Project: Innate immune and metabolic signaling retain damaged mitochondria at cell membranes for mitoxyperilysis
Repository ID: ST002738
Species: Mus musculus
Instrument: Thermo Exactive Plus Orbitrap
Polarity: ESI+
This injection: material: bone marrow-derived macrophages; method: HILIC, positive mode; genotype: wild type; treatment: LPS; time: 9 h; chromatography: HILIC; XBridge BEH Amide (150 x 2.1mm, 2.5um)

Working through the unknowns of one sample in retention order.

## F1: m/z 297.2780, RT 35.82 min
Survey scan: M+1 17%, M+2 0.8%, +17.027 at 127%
69.0700:100[C5H9+] 83.0855:78[C6H11+] 97.1012:72[C7H13+] 135.1168:59[C10H15+] 95.0855:58[C7H11+] 57.0702:58[C4H9+] 81.0699:57[C6H9+] 121.1012:55[C9H13+] 71.0856:42[C5H11+] 149.1325:36[C11H17+] 107.0855:36[C8H11+] 109.1012:35[C8H13+] 111.1168:32[C8H15+] 93.0699:31[C7H9+] 55.0545:30[C4H7+] 67.0543:29[C5H7+] 97.0648:29[C6H9O+] 85.1012:24[C6H13+] 163.1481:23[C12H19+] 111.0805:20[C7H11O+] 247.2417:19[C18H31+] 125.0961:16[C8H13O+]
Tentatively the lipid FA 18:1 methyl ester (C19H36O2, [M+H]+). Estimated probability 0.65.

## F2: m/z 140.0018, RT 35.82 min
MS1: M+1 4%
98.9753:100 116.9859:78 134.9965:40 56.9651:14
Likely inorganic or metal-containing ion. Estimated probability 0.80.

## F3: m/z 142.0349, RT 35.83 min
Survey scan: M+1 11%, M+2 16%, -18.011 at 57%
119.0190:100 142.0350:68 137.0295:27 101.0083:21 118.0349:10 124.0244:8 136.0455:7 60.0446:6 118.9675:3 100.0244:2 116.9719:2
Likely magnesium adduct ion: MgC4H8NO3+. Estimated probability 0.95.

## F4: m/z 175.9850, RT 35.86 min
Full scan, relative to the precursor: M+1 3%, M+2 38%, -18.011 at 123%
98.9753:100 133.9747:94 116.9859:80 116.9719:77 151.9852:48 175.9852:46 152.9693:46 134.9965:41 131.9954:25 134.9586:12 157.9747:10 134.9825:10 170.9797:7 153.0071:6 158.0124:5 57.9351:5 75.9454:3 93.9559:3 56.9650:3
Likely inorganic or metal-containing ion. Estimated probability 0.80.

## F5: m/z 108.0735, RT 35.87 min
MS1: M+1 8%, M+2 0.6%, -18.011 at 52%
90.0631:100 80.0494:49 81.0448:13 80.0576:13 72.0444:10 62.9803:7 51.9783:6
Tentative composition C4H11O3+. What was isolated is the M+1 isotope of that ion.

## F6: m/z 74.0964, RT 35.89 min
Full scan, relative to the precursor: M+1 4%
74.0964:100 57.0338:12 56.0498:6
Tentative composition C4H12N+.

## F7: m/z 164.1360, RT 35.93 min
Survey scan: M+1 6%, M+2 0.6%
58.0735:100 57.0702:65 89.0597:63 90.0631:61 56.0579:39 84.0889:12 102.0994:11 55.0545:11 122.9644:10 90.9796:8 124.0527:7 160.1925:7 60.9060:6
Formula: undetermined. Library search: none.

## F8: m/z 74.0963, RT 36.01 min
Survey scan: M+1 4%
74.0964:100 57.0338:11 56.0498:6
Tentative composition C4H12N+.

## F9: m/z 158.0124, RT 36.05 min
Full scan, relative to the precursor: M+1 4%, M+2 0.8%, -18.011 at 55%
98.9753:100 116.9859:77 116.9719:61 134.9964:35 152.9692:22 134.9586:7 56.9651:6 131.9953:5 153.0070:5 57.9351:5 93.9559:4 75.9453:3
Likely inorganic or metal-containing ion. Estimated probability 0.80.

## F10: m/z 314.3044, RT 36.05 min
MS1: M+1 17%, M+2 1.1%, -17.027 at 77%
135.1167:100[C10H15+] 69.0700:90[C5H9+] 95.0854:89[C7H11+] 97.1013:73[C7H13+] 121.1013:70[C9H13+] 83.0854:70[C6H11+] 57.0702:67[C4H9+] 149.1326:51[C11H17+] 81.0699:50[C6H9+] 247.2420:47[C18H31+] 71.0856:39[C5H11+] 97.0648:34[C6H9O+] 107.0856:33[C8H11+] 55.0545:31[C4H7+] 177.1639:19 163.1481:18[C12H19+] 265.2524:17[C18H33O+] 123.1169:17[C9H15+] 111.0806:17[C7H11O+] 93.0698:16[C7H9+] 125.0963:14[C8H13O+] 111.1167:13[C8H15+]
Ion C19H40NO2+, likely [M+NH4]+ of C19H36O2; structure open. Likely class: Fatty Acyls. Estimated probability 0.72.

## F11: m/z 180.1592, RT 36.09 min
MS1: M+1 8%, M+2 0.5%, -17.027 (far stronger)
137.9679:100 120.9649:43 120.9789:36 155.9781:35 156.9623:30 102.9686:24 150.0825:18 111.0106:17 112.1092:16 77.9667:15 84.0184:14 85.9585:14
Likely inorganic or metal-containing ion. This scan alone may not settle the call. Estimated probability 0.78.

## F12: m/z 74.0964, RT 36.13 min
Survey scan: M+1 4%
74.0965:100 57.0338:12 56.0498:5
Tentative composition C4H12N+.

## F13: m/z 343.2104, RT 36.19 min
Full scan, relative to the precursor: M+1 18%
139.0026:100 157.0132:85[C6H5O5+] 57.0702:14[C4H9+] 111.0077:6[C5H3O3+] 263.1457:3
Tentatively tributyl (Z)-prop-1-ene-1,2,3-tricarboxylate, CCCCOC(=O)C=C(CC(=O)OCCCC)C(=O)OCCCC or a related isomer (C18H30O6, [M+H]+). Likely class: Carboxylic acids and derivatives. Estimated probability 0.53.

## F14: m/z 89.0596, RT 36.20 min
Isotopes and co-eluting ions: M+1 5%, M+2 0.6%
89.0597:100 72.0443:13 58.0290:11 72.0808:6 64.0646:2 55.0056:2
Tentative composition C4H9O2+. This ion alone may not settle the call.

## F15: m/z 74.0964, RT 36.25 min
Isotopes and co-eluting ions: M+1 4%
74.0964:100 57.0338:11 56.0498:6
Tentative composition C4H12N+.

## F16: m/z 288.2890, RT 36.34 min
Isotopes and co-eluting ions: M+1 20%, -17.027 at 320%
271.2628:100[C17H35O2+] 57.0701:27[C4H9+] 103.0753:23[C5H11O2+] 262.7603:21 227.8785:18 71.0855:17[C5H11+] 268.0705:17 200.1440:16 256.9671:16 142.9350:14 55.9742:11
Ion C17H38NO2+, likely [M+NH4]+ of C17H34O2; structure open. Estimated probability 0.70.
Structure candidates for C17H34O2 [M+NH4]+, most likely first: FA 17:0, CCCCCCCCCCCCCCCCC(=O)O (47%); 4-dodecoxy-3-methylbutan-2-one, CCCCCCCCCCCCOCC(C)C(C)=O (8%); something else (45%)

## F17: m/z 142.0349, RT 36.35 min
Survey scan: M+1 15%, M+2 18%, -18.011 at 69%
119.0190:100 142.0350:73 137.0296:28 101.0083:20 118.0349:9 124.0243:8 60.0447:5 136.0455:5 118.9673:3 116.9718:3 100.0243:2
Likely magnesium adduct ion: MgC4H8NO3+. Estimated probability 0.95.

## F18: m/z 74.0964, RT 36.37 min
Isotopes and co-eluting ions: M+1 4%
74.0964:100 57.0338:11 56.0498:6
Tentative composition C4H12N+.

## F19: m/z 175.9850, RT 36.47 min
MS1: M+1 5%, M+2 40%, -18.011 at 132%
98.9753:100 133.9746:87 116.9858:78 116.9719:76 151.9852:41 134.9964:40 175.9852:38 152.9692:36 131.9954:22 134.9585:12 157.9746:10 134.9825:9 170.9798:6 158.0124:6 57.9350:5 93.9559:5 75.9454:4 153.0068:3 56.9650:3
Likely inorganic or metal-containing ion. Estimated probability 0.80.

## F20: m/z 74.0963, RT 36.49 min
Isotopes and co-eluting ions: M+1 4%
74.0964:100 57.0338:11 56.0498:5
Tentative composition C4H12N+.

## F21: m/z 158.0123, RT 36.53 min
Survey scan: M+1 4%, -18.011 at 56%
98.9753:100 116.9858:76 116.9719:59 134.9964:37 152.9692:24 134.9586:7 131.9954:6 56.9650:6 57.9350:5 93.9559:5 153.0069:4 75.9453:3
Likely inorganic or metal-containing ion. Estimated probability 0.80.

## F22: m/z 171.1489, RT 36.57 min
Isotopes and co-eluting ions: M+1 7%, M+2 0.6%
171.1491:100[precursor] 89.0709:90[C3H9N2O+] 72.0444:63[C3H6NO+] 83.0855:18[C6H11+] 55.0545:6[C4H7+] 69.0699:3 111.0804:3 97.0649:2 93.0698:2
Ion C9H19N2O+, likely [M+H]+ of C9H18N2O; structure open. Estimated probability 0.90.
Structure candidates for C9H18N2O [M+H]+, most likely first: 3-Cyclohexyl-1,1-dimethylurea, CN(C)C(=O)NC1CCCCC1 (28%); something else (72%)
